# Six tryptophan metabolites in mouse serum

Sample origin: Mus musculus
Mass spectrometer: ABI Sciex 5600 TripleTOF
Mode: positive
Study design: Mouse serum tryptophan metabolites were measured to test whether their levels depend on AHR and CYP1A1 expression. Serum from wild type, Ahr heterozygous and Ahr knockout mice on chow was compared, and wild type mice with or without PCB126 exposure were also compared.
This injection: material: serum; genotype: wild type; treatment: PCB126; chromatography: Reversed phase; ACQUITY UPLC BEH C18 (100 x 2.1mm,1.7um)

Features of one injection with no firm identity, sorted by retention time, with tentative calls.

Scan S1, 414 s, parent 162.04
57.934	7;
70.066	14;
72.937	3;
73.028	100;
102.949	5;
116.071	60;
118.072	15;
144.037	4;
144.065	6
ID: No confident match or formula.

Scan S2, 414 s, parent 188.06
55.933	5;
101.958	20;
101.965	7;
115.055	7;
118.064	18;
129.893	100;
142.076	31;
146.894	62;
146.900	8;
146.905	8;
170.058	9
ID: Reads as inorganic or metal-containing ion.

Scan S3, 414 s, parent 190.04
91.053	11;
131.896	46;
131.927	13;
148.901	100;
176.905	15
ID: Reads as inorganic or metal-containing ion. A better scan would help confirm this.

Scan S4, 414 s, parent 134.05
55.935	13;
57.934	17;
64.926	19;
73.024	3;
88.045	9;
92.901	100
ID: Reads as inorganic or metal-containing ion.

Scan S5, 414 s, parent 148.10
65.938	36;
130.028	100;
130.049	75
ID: Reads as inorganic or metal-containing ion. A better scan would help confirm this.

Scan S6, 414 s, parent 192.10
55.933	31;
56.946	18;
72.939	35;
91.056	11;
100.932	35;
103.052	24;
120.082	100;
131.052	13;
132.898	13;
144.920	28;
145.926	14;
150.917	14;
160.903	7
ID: Reads as inorganic or metal-containing ion. A better scan would help confirm this.

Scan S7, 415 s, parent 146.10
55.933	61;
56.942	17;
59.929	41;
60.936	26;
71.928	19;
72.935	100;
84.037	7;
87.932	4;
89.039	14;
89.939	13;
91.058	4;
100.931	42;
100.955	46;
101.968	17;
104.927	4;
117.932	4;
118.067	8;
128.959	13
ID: Reads as inorganic or metal-containing ion.

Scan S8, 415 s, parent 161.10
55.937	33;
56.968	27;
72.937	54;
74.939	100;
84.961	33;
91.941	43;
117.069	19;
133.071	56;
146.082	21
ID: Reads as inorganic or metal-containing ion. A better scan would help confirm this.

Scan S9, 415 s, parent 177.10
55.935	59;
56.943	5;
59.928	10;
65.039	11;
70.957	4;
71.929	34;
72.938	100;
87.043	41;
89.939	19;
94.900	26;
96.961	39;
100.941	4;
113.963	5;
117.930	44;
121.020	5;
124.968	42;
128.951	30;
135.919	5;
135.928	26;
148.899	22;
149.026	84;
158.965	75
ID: Reads as inorganic or metal-containing ion.

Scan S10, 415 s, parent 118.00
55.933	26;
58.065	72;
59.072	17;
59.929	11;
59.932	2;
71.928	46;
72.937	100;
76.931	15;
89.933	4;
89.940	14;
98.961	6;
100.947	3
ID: Reads as inorganic or metal-containing ion.

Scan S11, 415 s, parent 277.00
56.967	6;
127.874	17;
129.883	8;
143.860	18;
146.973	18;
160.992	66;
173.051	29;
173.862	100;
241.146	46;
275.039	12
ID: Reads as inorganic or metal-containing ion. A better scan would help confirm this.

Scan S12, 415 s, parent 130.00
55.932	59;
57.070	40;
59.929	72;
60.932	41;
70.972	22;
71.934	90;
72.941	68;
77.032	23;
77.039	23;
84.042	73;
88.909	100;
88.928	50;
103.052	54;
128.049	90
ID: Reads as inorganic or metal-containing ion. A better scan would help confirm this.

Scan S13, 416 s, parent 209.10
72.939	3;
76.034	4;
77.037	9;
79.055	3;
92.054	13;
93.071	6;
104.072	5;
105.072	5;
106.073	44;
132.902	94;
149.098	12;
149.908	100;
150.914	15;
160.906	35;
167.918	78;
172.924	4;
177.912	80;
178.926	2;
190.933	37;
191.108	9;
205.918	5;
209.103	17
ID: Reads as inorganic or metal-containing ion.

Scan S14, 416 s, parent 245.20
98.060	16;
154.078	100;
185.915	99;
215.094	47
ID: Reads as inorganic or metal-containing ion. A better scan would help confirm this.

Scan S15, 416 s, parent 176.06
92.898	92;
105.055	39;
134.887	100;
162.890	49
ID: Reads as inorganic or metal-containing ion. A better scan would help confirm this.

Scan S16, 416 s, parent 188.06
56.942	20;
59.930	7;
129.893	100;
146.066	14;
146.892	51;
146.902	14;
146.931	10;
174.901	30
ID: Reads as inorganic or metal-containing ion. A better scan would help confirm this.
